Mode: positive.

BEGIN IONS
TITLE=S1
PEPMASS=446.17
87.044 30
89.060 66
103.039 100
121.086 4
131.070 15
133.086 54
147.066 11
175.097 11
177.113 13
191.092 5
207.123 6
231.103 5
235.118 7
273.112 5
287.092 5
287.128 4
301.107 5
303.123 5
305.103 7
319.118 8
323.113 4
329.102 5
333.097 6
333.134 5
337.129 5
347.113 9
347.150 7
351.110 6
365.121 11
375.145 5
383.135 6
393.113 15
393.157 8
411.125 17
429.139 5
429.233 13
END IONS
Low-mass fragments fit 147.066 C6H11O4+, 133.086 C6H13O3+, 131.070 C6H11O3+, 103.039 C4H7O3+, 89.060 C4H9O2+, 87.044 C4H7O2+. It comes off at 3.9 min.

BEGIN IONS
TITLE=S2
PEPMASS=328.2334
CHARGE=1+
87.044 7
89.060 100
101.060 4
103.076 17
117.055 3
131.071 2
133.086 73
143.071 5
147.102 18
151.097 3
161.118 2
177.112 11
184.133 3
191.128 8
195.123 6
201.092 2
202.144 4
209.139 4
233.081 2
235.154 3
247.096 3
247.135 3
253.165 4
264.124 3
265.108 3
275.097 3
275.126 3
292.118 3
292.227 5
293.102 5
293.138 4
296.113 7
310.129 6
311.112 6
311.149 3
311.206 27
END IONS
Low-mass fragments fit 103.076 C5H11O2+, 89.060 C4H9O2+, 87.044 C4H7O2+. It comes off at 3.9 min.

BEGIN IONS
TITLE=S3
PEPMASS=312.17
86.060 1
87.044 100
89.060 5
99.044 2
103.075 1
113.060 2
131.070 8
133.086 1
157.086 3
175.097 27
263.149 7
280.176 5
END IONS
Low-mass fragments fit 131.070 C6H11O3+, 87.044 C4H7O2+. It comes off at 4.0 min.

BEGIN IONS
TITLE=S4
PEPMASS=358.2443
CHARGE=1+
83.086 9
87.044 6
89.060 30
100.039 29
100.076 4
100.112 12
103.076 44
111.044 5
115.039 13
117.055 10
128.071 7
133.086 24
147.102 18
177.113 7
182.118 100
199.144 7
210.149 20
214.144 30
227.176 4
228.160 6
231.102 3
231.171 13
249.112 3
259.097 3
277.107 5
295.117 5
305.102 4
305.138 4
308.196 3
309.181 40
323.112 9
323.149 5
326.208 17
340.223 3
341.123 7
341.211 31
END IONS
Low-mass fragments fit 147.102 C7H15O3+, 133.086 C6H13O3+, 128.071 C6H10NO2+, 117.055 C5H9O3+, 115.039 C5H7O3+, 111.044 C6H7O2+, 103.076 C5H11O2+, 100.112 C6H14N+, 100.039 C4H6NO2+, 89.060 C4H9O2+, 87.044 C4H7O2+, 83.086 C6H11+. It comes off at 4.0 min.

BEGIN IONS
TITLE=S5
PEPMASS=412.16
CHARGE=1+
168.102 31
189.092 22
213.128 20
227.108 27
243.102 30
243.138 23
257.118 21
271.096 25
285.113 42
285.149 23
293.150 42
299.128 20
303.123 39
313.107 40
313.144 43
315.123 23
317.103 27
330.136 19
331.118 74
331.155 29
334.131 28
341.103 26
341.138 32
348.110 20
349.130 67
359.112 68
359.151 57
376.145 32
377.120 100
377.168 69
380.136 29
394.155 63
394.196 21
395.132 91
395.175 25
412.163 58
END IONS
No annotation. It comes off at 4.0 min.

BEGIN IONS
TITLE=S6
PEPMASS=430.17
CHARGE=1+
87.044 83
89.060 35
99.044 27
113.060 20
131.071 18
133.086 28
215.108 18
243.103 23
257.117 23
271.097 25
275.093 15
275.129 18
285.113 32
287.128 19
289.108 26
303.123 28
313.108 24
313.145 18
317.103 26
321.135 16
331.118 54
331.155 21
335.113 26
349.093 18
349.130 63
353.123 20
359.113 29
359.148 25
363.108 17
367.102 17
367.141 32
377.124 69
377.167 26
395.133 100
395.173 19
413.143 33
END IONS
Low-mass fragments fit 133.086 C6H13O3+, 131.071 C6H11O3+, 113.060 C6H9O2+, 99.044 C5H7O2+, 89.060 C4H9O2+, 87.044 C4H7O2+. It comes off at 4.0 min.

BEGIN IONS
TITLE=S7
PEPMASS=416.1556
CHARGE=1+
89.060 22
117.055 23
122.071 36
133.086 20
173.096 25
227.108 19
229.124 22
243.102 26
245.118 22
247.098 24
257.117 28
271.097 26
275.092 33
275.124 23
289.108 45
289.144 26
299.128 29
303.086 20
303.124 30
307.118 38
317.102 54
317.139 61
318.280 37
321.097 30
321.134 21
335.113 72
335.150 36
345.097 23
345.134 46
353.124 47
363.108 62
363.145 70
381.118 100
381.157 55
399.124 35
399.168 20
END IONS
Low-mass fragments fit 133.086 C6H13O3+, 122.071 C6H8N3+, 117.055 C5H9O3+, 89.060 C4H9O2+. It comes off at 4.0 min.

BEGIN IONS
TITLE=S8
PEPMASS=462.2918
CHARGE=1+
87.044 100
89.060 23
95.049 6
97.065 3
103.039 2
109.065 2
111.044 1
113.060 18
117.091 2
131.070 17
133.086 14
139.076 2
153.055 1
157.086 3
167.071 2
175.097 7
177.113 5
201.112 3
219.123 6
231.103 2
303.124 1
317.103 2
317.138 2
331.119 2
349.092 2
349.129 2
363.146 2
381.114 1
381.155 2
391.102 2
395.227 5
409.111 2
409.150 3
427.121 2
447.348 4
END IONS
Low-mass fragments fit 133.086 C6H13O3+, 131.070 C6H11O3+, 113.060 C6H9O2+, 95.049 C6H7O+, 89.060 C4H9O2+, 87.044 C4H7O2+. It comes off at 4.0 min.

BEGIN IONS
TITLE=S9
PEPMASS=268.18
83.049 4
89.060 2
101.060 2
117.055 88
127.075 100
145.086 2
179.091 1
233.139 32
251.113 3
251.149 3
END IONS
Not annotated. It comes off at 4.0 min.

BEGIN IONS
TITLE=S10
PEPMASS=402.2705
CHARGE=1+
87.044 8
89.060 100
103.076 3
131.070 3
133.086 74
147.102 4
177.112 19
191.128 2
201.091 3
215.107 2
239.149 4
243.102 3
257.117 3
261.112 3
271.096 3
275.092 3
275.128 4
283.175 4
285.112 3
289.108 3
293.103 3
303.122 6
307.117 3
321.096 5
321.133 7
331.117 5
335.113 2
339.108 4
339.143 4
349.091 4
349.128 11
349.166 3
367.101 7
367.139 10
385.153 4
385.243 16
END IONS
Low-mass fragments fit 133.086 C6H13O3+, 89.060 C4H9O2+, 87.044 C4H7O2+. It comes off at 4.0 min.

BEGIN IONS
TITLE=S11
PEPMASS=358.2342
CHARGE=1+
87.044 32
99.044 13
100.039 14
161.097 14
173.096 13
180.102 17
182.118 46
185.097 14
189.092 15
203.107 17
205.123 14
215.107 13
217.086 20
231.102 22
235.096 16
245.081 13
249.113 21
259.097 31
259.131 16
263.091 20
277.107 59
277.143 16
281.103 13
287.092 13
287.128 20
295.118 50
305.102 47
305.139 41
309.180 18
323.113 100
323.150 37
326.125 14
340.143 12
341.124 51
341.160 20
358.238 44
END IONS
Low-mass fragments fit 100.039 C4H6NO2+, 99.044 C5H7O2+, 87.044 C4H7O2+. It comes off at 4.0 min.

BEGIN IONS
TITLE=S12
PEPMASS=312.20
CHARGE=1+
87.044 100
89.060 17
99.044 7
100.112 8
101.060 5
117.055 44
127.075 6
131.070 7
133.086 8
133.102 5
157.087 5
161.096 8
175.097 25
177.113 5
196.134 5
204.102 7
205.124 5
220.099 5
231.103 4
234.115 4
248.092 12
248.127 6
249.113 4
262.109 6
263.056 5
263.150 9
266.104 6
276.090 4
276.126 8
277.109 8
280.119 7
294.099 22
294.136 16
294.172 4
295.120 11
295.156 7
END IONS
Low-mass fragments fit 133.086 C6H13O3+, 127.075 C7H11O2+, 100.112 C6H14N+, 99.044 C5H7O2+, 89.060 C4H9O2+, 87.044 C4H7O2+. It comes off at 4.0 min.

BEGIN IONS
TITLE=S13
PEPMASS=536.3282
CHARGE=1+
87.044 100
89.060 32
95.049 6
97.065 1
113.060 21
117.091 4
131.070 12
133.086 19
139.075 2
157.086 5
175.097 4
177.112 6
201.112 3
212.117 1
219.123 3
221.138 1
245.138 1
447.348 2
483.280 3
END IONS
Low-mass fragments fit 133.086 C6H13O3+, 131.070 C6H11O3+, 113.060 C6H9O2+, 95.049 C6H7O+, 89.060 C4H9O2+, 87.044 C4H7O2+. It comes off at 4.0 min.

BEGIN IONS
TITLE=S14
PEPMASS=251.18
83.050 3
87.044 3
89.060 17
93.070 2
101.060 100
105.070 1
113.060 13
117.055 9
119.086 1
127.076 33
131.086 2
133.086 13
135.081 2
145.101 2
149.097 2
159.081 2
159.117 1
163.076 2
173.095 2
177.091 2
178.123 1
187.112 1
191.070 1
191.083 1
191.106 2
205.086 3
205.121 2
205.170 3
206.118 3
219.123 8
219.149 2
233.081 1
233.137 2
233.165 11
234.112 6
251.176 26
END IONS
Low-mass fragments fit 89.060 C4H9O2+. It comes off at 4.0 min.

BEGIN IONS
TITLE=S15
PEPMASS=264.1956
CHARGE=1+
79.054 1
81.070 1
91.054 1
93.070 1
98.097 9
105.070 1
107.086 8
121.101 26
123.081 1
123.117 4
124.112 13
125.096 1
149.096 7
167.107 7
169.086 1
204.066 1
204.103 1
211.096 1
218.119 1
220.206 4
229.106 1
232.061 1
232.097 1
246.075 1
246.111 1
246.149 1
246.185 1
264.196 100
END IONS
Low-mass fragments fit 149.096 C10H13O+, 124.112 C8H14N+, 123.117 C9H15+, 121.101 C9H13+, 107.086 C8H11+, 98.097 C6H12N+, 93.070 C7H9+. It comes off at 4.0 min.

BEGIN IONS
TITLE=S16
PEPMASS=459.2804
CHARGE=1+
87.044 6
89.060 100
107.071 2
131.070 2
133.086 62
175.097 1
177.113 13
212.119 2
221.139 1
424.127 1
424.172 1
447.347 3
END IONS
Low-mass fragments fit 133.086 C6H13O3+, 89.060 C4H9O2+, 87.044 C4H7O2+. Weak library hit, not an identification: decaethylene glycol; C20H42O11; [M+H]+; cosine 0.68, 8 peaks. It comes off at 4.1 min.

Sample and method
Source given for the study: environmental samples
Mass spectrometer: Q Exactive
Study design: Untargeted LC-MS/MS of solid-phase extracted dissolved organic matter from coral reef waters around Moorea. Samples include reef and mesocosm incubation waters with corals and algae, plus process blanks.
Extract: solid-phase extraction (PPL)
Material: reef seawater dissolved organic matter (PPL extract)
Setting: coral reef, Moorea
Data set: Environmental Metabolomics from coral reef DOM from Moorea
